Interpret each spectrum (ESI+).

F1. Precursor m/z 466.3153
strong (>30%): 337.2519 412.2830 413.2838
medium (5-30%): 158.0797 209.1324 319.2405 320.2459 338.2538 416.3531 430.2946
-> Likely glycocholic acid, CC(CCC(=O)NCC(=O)O)C1CCC2C3C(O)CC4CC(O)CCC4(C)C3CC(O)C12C (C26H43NO6, [M+H]+). Estimated probability 0.86. Retention 250 s.
Structure candidates for C26H43NO6 [M+H]+, most likely first: glycocholic acid, CC(CCC(=O)NCC(=O)O)C1CCC2C3C(O)CC4CC(O)CCC4(C)C3CC(O)C12C, p=0.86 | something else, p=0.14
Assigned peaks: 430.2946 C26H40NO4+ (loss of 2 H2O) | 412.2830 C26H38NO3+ (loss of 3 H2O) | 337.2519 C24H33O+ | 319.2405 C24H31+ | 209.1324 C16H17+ | 158.0797 C7H12NO3+

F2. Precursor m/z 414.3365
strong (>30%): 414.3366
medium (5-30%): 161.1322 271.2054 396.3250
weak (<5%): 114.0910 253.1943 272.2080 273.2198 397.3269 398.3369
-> [M+H]+ of C27H43NO2; best candidate, uncertain: Solasodine, CC1CCC2(NC1)OC1CC3C4CC=C5CC(O)CCC5(C)C4CCC3(C)C1C2C. Class: Steroids and steroid derivatives. Estimated probability 0.60. Retention 276 s.
Structure candidates for C27H43NO2 [M+H]+, most likely first: Solasodine, CC1CCC2(NC1)OC1CC3C4CC=C5CC(O)CCC5(C)C4CCC3(C)C1C2C, p=0.60 | CC1CCC2(NC1)OC1CC3C4CCC5CCC=C(O)C5(C)C4CCC3(C)C1C2C, p=0.06 | something else, p=0.34
Assigned peaks: 414.3366 C27H44NO2+ precursor | 396.3250 C27H42NO+ (loss of H2O) | 273.2198 C19H29O+ | 271.2054 C19H27O+ | 253.1943 C19H25+ | 114.0910 C6H12NO+

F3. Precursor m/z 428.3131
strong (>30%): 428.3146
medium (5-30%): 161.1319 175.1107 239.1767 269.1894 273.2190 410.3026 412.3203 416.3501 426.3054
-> Composition C27H42NO3+; not identified further. A better scan would help confirm this. Retention 241 s.

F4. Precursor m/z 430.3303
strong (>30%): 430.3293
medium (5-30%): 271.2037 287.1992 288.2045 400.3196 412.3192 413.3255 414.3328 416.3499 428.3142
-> C27H44NO3+; most likely C27H43NO3 as [M+H]+. No structure assigned. Retention 253 s.

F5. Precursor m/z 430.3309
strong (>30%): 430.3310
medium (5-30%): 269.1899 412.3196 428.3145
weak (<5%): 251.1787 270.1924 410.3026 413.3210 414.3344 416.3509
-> Composition C27H44NO3+; not identified further. Retention 220 s.

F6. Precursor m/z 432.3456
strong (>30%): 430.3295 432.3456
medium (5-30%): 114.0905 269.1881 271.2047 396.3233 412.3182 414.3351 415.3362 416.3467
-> C27H46NO3+; most likely C27H45NO3 as [M+H]+. No structure assigned. Retention 231 s.

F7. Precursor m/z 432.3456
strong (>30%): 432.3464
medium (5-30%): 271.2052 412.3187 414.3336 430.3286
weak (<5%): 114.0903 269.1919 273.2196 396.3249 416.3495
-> C27H46NO3+; most likely C27H45NO3 as [M+H]+. No structure assigned. Retention 233 s.

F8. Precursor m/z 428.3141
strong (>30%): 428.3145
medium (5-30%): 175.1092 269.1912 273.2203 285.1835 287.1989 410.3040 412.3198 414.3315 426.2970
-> Tentative composition C27H42NO3+. Estimated probability 0.83. Retention 218 s.
Structure candidates for C27H41NO3 [M+H]+, most likely first: CC1CCC2(NC1)OC1CC3C4C(=O)C=C5CC(O)CCC5(C)C4CCC3(C)C1C2C, p=0.29 | CC1CNC2C(C1)OC1(CCC3C4CC=C5CC(O)CCC5(C)C4CC34OC14C)C2C, p=0.05 | something else, p=0.66
Assigned peaks: 428.3145 C27H42NO3+ precursor | 410.3040 C27H40NO2+ (loss of H2O) | 287.1989 C19H27O2+ | 285.1835 C19H25O2+ | 273.2203 C19H29O+ | 269.1912 C19H25O+

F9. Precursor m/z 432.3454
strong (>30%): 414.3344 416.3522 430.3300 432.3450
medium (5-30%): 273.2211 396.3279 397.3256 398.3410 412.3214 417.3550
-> C27H46NO3+; most likely C27H45NO3 as [M+H]+. No structure assigned. Retention 251 s.

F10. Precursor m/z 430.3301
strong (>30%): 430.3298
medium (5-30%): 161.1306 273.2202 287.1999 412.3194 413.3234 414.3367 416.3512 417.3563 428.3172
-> Composition C27H44NO3+; not identified further. Retention 252 s.

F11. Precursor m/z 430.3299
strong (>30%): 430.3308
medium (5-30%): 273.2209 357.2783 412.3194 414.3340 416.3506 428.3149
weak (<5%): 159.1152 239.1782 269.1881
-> Composition C27H44NO3+; not identified further. Retention 243 s.

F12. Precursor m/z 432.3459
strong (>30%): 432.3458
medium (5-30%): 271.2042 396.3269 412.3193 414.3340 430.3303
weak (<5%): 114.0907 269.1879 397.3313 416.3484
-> C27H46NO3+; most likely C27H45NO3 as [M+H]+. No structure assigned. Retention 216 s.

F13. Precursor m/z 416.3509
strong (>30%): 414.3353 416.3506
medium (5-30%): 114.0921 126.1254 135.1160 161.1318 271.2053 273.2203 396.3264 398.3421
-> Composition C27H46NO2+; not identified further. Retention 288 s.

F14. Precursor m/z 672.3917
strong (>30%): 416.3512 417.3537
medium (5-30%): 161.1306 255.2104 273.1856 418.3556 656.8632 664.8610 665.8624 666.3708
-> Unassigned. Retention 268 s.

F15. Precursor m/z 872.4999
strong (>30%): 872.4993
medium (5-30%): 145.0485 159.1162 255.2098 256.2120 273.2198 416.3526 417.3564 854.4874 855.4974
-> C44H74NO16+; most likely C44H73NO16 as [M+H]+. No structure assigned. Estimated probability 0.96. Retention 214 s.
Structure candidates for C44H73NO16 [M+H]+, most likely first: CC1CCC2(NC1)OC1CC3C4CCC5CC(OC6OC(CO)C(OC7OC(CO)C(O)C(O)C7OC7OCC(O)C(O)C7O)C(O)C6O)CCC5(C)C4CCC3(C)C1C2C, p=0.07 | CC1CCC2(NC1)OC1CC3C4CCC5CC(OC6OC(CO)C(O)C(OC7OCC(O)C(O)C7O)C6OC6OC(CO)C(O)C(O)C6O)CCC5(C)C4CCC3(C)C1C2C (in silico), p=0.03 | something else, p=0.90
Assigned peaks: 872.4993 C44H74NO16+ precursor | 854.4874 C44H72NO15+ (loss of H2O) | 416.3526 C27H46NO2+ | 273.2198 C19H29O+ | 159.1162 C12H15+ | 145.0485 C6H9O4+

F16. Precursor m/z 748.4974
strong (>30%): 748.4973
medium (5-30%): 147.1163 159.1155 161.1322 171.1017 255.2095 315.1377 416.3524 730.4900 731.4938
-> Tentative composition C42H70NO10+. Estimated probability 0.70. Retention 244 s.
Assigned peaks: 748.4973 C42H70NO10+ precursor | 730.4900 C42H68NO9+ (loss of H2O) | 416.3524 C27H46NO2+ | 315.1377 C22H19O2+ | 171.1017 C9H15O3+ | 159.1155 C12H15+

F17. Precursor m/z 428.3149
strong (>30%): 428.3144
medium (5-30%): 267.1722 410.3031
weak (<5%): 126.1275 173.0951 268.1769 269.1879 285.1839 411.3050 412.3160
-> C27H42NO3+; most likely C27H41NO3 as [M+H]+. No structure assigned. Estimated probability 0.90. Retention 224 s.
Structure candidates for C27H41NO3 [M+H]+, most likely first: CC1CCC2(NC1)OC1CC3C4C(=O)C=C5CC(O)CCC5(C)C4CCC3(C)C1C2C, p=0.27 | something else, p=0.73
Assigned peaks: 428.3144 C27H42NO3+ precursor | 410.3031 C27H40NO2+ (loss of H2O) | 285.1839 C19H25O2+ | 269.1879 C19H25O+ | 267.1722 C19H23O+ | 173.0951 C12H13O+ | 126.1275 C8H16N+

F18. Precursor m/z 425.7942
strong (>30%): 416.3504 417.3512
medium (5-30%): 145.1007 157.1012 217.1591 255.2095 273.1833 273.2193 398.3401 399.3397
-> Fragments with one fitting formula: 157.1012 C12H13+, 145.1007 C11H13+. Retention 269 s.

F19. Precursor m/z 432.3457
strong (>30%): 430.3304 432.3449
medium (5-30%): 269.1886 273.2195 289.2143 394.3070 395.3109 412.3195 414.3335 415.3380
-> Composition C27H46NO3+; not identified further. Possibly formed in the source. Retention 227 s.

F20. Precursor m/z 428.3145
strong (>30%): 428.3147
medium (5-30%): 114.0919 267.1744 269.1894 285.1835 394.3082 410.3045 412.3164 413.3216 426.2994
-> C27H42NO3+; most likely C27H41NO3 as [M+H]+. No structure assigned. Retention 227 s.

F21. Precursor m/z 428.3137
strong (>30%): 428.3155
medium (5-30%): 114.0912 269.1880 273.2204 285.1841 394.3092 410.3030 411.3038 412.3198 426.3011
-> Composition C27H42NO3+; not identified further. Class: Steroids and steroid derivatives. Estimated probability 0.96. Retention 226 s.
Assigned peaks: 428.3155 C27H42NO3+ precursor | 410.3030 C27H40NO2+ (loss of H2O) | 285.1841 C19H25O2+ | 273.2204 C19H29O+ | 269.1880 C19H25O+ | 114.0912 C6H12NO+

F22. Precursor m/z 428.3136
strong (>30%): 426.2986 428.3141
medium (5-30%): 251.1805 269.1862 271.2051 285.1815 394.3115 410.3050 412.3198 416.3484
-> Composition C27H42NO3+; not identified further. A better scan would help confirm this. Retention 231 s.

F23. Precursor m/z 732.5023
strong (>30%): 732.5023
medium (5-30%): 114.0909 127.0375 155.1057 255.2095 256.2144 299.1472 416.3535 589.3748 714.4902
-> Tentative composition C42H70NO9+. Estimated probability 0.67. Retention 250 s.
Assigned peaks: 732.5023 C42H70NO9+ precursor | 714.4902 C42H68NO8+ (loss of H2O) | 589.3748 C34H53O8+ | 416.3535 C27H46NO2+ | 299.1472 C15H23O6+ | 155.1057 C9H15O2+ | 127.0375 C6H7O3+ | 114.0909 C6H12NO+

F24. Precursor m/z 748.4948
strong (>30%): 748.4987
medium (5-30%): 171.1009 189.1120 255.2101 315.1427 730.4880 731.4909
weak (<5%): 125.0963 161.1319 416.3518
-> Tentative composition C42H70NO10+. Estimated probability 0.70. Retention 242 s.
Assigned peaks: 748.4987 C42H70NO10+ precursor | 730.4880 C42H68NO9+ (loss of H2O) | 416.3518 C27H46NO2+ | 315.1427 C15H23O7+ | 189.1120 C9H17O4+ | 171.1009 C9H15O3+ | 125.0963 C8H13O+

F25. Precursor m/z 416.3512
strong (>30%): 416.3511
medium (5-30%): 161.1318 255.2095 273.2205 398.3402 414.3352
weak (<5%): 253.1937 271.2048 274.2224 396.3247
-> Composition C27H46NO2+; not identified further. Class: Steroids and steroid derivatives. Estimated probability 1.00. Retention 262 s.
Assigned peaks: 416.3511 C27H46NO2+ precursor | 398.3402 C27H44NO+ (loss of H2O) | 273.2205 C19H29O+ | 271.2048 C19H27O+

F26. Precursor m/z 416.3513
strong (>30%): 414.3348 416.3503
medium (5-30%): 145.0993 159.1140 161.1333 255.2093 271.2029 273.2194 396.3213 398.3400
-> Composition C27H46NO2+; not identified further. Retention 290 s.

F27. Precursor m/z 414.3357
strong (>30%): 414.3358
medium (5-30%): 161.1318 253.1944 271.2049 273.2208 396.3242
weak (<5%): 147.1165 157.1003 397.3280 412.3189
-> [M+H]+ of C27H43NO2; best candidate, uncertain: Solasodine, CC1CCC2(NC1)OC1CC3C4CC=C5CC(O)CCC5(C)C4CCC3(C)C1C2C. Class: Steroids and steroid derivatives. Estimated probability 0.70. Retention 259 s.
Structure candidates for C27H43NO2 [M+H]+, most likely first: Solasodine, CC1CCC2(NC1)OC1CC3C4CC=C5CC(O)CCC5(C)C4CCC3(C)C1C2C, p=0.70 | CC1=C(CCC(C)CN)OC2CC3C4CC=C5CC(O)CCC5(C)C4CCC3(C)C12, p=0.05 | CC1CCC2(NC1)OC1CC3C4CC=C5CC(O)CCC5(C)C4CCC3C1(C)C2C, p=0.03 | CC1CCC2(NC1)OC1CC3C4CCC5CCC=C(O)C5(C)C4CCC3(C)C1C2C, p=0.03 | something else, p=0.19
Assigned peaks: 414.3358 C27H44NO2+ precursor | 396.3242 C27H42NO+ (loss of H2O) | 273.2208 C19H29O+ | 271.2049 C19H27O+ | 253.1944 C19H25+ | 157.1003 C12H13+

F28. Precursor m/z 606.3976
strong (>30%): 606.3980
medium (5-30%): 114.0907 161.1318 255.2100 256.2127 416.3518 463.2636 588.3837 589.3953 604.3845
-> C34H56NO8+; most likely C34H55NO8 as [M+H]+. No structure assigned. Estimated probability 0.71. Retention 221 s.
Structure candidates for C34H55NO8 [M+H]+, most likely first: COC(=O)C1OC(OC2CCC3(C)C(CCC4C3CCC3(C)C4CC4OC5(CCC(C)CN5)C(C)C43)C2)C(O)C(O)C1O (in silico), p=0.13 | something else, p=0.87
Assigned peaks: 606.3980 C34H56NO8+ precursor | 416.3518 C27H46NO2+ | 114.0907 C6H12NO+

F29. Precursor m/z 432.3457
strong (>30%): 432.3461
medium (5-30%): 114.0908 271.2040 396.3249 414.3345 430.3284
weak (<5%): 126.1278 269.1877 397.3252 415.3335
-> C27H46NO3+; most likely C27H45NO3 as [M+H]+. No structure assigned. Retention 217 s.

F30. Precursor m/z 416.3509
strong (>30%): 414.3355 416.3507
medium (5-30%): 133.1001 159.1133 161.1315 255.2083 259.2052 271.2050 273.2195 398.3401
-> Composition C27H46NO2+; not identified further. Retention 291 s.

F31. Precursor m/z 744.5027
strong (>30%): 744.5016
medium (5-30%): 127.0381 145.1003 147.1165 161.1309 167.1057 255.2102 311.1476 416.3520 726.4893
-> Neutral losses: H2O to 726.4893. Ranked ion formulas (unconfirmed): C38H75NNaO9S+ (92% of fragment height). Retention 263 s.

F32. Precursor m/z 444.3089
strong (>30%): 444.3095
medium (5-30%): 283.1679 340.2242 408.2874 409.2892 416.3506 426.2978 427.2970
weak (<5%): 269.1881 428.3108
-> Tentative composition C27H42NO4+. Estimated probability 0.75. Retention 233 s.
Assigned peaks: 444.3095 C27H42NO4+ precursor | 426.2978 C27H40NO3+ (loss of H2O) | 408.2874 C27H38NO2+ (loss of 2 H2O) | 340.2242 C22H30NO2+ | 283.1679 C19H23O2+ | 269.1881 C19H25O+

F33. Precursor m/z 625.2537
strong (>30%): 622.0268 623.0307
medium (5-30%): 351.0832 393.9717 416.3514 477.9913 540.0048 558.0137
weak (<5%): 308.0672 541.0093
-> Tentative composition C36H37N2O8+. Much of the strong signal is not assigned to this ion. Retention 260 s.

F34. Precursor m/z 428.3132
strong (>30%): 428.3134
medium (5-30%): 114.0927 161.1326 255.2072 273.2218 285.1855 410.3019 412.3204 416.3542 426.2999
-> Composition C27H42NO3+; not identified further. A better scan would help confirm this. Retention 233 s.

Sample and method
Source: Solanum lycopersicum
Acquired on: maXis
Method: maXis QTOF, C18, positive mode
Material: dead petiole
Data set: 3D Nightshade MaXis
MassIVE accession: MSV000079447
